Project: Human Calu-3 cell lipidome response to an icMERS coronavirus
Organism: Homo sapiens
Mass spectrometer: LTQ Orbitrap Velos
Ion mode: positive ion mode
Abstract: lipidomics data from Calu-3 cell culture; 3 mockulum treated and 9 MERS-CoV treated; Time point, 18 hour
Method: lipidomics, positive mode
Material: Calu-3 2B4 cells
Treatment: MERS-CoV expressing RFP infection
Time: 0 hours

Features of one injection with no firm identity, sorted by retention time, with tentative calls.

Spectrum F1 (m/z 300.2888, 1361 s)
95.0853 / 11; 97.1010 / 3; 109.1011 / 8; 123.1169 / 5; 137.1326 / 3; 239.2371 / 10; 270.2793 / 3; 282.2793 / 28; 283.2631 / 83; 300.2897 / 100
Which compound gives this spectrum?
Likely Palmitoylethanolamide, CCCCCCCCCCCCCCCC(=O)NCCO or a close isomer (C18H37NO2, [M+H]+). Class: Organonitrogen compounds. (p = 0.74).
Candidates for C18H37NO2 [M+H]+, with the chance of each: Palmitoylethanolamide, CCCCCCCCCCCCCCCC(=O)NCCO 0.74 | 2-aminoethyl hexadecanoate, CCCCCCCCCCCCCCCC(=O)OCCN 0.04 | not listed 0.22
Assigned peaks: 300.2897: C18H38NO2+ (precursor) | 283.2631: C18H35O2+ | 282.2793: C18H36NO+ | 239.2371: C16H31O+ | 123.1169: C9H15+ | 109.1011: C8H13+ | 95.0853: C7H11+

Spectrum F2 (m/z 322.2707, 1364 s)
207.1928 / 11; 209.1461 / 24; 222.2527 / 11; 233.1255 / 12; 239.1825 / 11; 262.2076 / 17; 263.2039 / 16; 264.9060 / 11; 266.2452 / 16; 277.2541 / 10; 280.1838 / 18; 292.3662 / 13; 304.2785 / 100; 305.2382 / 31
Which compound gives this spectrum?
Tentative composition C18H37NNaO2+. Another ion of the same compound would help confirm this.

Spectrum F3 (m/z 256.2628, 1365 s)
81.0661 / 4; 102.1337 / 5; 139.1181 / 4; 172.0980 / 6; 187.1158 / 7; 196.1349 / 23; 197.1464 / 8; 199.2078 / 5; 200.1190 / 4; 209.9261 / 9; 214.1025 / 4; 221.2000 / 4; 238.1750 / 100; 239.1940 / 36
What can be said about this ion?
Tentative composition C16H34NO+. Some main peaks are unassigned, so the spectrum may be mixed.

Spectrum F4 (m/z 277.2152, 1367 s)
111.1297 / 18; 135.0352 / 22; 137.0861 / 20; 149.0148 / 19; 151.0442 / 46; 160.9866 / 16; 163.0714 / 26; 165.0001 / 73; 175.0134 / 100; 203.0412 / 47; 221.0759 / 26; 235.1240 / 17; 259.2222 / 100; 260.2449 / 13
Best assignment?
Ion formula C18H29O2+; adduct and structure open. A better scan would help confirm this. Some main peaks are unassigned, so the spectrum may be mixed.

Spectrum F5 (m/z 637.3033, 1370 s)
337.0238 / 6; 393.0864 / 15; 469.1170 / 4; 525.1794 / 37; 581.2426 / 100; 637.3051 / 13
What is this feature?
Tentative composition C33H51O8P2+. Another ion of the same compound would help confirm this. (p = 0.68).
Assigned peaks: 637.3051: C33H51O8P2+ (precursor) | 581.2426: C29H43O8P2+ | 525.1794: C25H35O8P2+ | 469.1170: C21H27O8P2+ | 393.0864: C15H23O8P2+ | 337.0238: C11H15O8P2+

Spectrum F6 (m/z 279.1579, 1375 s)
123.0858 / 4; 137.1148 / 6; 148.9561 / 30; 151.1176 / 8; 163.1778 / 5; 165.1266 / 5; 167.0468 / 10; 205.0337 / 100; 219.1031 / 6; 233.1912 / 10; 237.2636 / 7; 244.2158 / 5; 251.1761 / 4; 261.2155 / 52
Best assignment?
Ion formula C16H23O4+; adduct and structure open. A better scan would help confirm this. Some main peaks are unassigned, so the spectrum may be mixed.

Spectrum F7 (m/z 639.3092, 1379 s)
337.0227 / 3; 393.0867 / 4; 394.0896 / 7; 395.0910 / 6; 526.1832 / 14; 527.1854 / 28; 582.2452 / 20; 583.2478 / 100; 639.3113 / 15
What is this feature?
Neutral losses: C4H8 to 583.2478.

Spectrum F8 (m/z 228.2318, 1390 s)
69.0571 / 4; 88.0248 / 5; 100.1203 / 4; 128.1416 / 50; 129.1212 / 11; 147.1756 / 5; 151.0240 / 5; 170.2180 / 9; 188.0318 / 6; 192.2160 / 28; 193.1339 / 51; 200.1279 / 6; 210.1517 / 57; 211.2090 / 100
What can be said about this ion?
Tentative composition C14H30NO+. A better scan would help confirm this. Some main peaks are unassigned, so the spectrum may be mixed.

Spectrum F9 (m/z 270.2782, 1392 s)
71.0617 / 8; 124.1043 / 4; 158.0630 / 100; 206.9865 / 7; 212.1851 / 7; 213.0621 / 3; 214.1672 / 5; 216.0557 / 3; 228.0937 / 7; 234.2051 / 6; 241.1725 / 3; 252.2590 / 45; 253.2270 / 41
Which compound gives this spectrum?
Tentative composition C17H36NO+. Some main peaks are unassigned, so the spectrum may be mixed.

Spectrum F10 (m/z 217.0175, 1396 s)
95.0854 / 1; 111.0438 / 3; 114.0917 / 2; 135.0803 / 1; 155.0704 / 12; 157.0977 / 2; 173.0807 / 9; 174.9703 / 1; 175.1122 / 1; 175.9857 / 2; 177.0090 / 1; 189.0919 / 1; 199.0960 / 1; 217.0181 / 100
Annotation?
No annotation.

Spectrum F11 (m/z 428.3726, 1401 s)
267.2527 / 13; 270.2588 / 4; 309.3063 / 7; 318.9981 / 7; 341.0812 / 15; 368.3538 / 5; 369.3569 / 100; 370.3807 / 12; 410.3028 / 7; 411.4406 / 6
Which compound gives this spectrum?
Tentative composition C25H50NO4+.

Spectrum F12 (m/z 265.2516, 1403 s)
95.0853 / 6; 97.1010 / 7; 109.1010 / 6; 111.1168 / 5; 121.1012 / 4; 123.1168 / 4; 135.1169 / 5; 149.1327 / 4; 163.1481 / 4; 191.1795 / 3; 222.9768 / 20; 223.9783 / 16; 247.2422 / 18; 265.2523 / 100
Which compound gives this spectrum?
Ion formula C18H33O+; adduct and structure open. Class: Fatty Acyls. (p = 1.00).
Assigned peaks: 265.2523: C18H33O+ (precursor) | 247.2422: C18H31+ | 191.1795: C14H23+ | 163.1481: C12H19+ | 149.1327: C11H17+ | 135.1169: C10H15+ | 123.1168: C9H15+ | 121.1012: C9H13+ | 111.1168: C8H15+ | 109.1010: C8H13+ | 97.1010: C7H13+ | 95.0853: C7H11+

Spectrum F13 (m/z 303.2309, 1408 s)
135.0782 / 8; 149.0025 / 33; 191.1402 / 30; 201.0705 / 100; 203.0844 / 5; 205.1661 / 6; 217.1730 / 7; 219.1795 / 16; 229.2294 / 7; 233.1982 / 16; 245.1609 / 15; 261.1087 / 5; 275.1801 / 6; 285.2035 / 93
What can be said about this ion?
Ion formula C20H31O2+; adduct and structure open. A better scan would help confirm this. Some main peaks are unassigned, so the spectrum may be mixed.

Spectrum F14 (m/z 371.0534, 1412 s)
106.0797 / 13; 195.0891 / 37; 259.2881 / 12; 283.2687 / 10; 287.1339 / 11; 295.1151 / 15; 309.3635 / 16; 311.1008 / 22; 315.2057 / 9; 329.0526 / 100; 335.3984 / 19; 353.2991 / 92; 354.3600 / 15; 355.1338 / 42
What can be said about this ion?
Reads as metal adduct ion. A better scan would help confirm this. (p = 0.75)

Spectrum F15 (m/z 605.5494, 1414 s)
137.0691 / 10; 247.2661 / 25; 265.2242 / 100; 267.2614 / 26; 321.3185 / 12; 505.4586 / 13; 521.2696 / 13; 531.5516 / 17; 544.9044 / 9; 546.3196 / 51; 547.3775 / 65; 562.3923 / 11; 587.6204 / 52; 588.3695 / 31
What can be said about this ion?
Ion formula C39H73O4+; adduct and structure open. A better scan would help confirm this. Some main peaks are unassigned, so the spectrum may be mixed.

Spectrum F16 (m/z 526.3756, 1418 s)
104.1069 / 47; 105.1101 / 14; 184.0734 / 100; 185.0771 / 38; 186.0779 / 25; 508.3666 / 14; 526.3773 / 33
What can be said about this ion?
Ion formula C26H55NO7P+; adduct and structure open. Class: Glycerophospholipids. The selected precursor is its M+2 isotope peak. (p = 0.93)

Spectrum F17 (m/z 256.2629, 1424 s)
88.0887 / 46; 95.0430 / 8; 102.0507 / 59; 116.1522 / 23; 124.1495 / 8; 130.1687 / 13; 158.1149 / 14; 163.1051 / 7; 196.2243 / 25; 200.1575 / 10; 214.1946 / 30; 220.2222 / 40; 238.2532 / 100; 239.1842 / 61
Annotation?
Tentative composition C16H34NO+. Some main peaks are unassigned, so the spectrum may be mixed.

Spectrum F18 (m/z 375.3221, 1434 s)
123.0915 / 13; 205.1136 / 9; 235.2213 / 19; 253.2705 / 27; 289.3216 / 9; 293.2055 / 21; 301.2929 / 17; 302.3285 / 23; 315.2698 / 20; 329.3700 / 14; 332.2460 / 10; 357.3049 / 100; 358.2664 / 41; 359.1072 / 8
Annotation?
Ion formula C23H44NaO2+; adduct and structure open. Another ion of the same compound would help confirm this.

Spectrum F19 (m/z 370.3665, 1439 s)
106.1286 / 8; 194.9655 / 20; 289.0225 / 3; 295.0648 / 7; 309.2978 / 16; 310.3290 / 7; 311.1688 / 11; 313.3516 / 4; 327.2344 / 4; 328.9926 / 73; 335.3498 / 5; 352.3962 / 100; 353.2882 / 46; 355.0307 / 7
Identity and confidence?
Tentative composition C23H48NO2+. Some main peaks are unassigned, so the spectrum may be mixed.

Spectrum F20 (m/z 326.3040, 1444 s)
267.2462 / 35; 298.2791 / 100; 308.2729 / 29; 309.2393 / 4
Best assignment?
Tentative composition C20H40NO2+. Some main peaks are unassigned, so the spectrum may be mixed.

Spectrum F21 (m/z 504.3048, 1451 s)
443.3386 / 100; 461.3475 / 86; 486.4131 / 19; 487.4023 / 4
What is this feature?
Ion formula C23H48NNaO7P+; adduct and structure open. A better scan would help confirm this. Some main peaks are unassigned, so the spectrum may be mixed.

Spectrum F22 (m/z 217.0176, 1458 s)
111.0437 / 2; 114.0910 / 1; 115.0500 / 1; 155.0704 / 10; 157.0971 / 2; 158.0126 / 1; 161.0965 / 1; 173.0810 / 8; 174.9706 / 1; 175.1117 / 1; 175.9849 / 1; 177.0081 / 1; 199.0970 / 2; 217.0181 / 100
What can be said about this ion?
Not annotated.

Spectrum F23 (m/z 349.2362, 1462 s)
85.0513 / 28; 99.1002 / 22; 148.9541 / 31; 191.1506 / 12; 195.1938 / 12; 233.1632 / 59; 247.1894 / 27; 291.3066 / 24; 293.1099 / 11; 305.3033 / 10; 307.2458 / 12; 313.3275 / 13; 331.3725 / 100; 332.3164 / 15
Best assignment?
Tentative composition C21H33O4+. Some main peaks are unassigned, so the spectrum may be mixed.

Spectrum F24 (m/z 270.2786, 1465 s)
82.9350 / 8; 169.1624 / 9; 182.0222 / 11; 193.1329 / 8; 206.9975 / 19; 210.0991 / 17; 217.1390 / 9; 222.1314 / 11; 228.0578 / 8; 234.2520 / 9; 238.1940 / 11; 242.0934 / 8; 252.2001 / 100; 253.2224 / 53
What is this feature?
Tentative composition C17H36NO+. A better scan would help confirm this. Some main peaks are unassigned, so the spectrum may be mixed.

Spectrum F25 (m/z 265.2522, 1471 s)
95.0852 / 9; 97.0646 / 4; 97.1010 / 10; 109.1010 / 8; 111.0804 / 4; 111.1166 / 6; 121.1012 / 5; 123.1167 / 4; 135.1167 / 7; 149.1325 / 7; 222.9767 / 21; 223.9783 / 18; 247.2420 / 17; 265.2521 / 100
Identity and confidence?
Ion formula C18H33O+; adduct and structure open. Class: Fatty Acyls. (p = 1.00).
Assigned peaks: 265.2521: C18H33O+ (precursor) | 247.2420: C18H31+ | 149.1325: C11H17+ | 135.1167: C10H15+ | 123.1167: C9H15+ | 121.1012: C9H13+ | 111.1166: C8H15+ | 111.0804: C7H11O+ | 109.1010: C8H13+ | 97.1010: C7H13+ | 97.0646: C6H9O+ | 95.0852: C7H11+

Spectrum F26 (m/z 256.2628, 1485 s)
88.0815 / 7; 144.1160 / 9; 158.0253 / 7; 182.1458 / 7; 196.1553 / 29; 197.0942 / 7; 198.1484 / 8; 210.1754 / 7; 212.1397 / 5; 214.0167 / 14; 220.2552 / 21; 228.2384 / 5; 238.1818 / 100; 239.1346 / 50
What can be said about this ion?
Tentative composition C16H34NO+. A better scan would help confirm this. Some main peaks are unassigned, so the spectrum may be mixed.

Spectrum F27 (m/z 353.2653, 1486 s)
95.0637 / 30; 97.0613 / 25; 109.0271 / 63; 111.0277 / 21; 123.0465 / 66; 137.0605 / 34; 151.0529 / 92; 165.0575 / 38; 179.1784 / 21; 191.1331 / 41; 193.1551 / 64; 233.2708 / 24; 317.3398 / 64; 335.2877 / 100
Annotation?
Tentative composition C19H38NaO4+. Another ion of the same compound would help confirm this.

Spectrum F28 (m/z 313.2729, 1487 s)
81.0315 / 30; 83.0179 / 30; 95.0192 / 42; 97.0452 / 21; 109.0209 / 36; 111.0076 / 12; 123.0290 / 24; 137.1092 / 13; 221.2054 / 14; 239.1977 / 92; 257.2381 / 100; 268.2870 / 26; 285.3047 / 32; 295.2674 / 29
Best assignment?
Ion formula C19H37O3+; adduct and structure open. A better scan would help confirm this. Some main peaks are unassigned, so the spectrum may be mixed.

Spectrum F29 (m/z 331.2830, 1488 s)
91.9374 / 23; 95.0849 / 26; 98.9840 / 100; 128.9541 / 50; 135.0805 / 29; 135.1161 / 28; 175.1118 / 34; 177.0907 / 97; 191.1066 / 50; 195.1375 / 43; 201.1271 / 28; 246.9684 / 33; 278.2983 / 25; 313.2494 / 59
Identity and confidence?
Tentative composition C19H39O4+. A better scan would help confirm this.
